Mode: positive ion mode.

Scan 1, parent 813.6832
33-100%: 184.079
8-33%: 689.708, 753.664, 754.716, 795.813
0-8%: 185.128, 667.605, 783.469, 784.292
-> Tentative composition C47H94N2O6P+. Much of the strong signal is not assigned to this ion. Elutes at 22.9 min.

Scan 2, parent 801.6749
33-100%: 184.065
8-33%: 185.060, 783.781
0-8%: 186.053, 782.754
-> A weak lead: SM 41:2;O2, C46H91N2O6P, [M+H]+. The selected precursor is its M+2 isotope peak. Estimated probability 0.50. Elutes at 23.0 min.

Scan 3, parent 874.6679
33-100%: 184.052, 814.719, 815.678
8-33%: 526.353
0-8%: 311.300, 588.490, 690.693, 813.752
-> Tentative composition C52H93NO7P+. This scan alone may not settle the call. Elutes at 23.0 min.

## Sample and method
Organism: Homo sapiens
MS platform: LTQ Velos ETD
Clinical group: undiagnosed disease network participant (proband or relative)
Method: LC-MS/MS lipidomics positive mode
Material: blood plasma
Dataset: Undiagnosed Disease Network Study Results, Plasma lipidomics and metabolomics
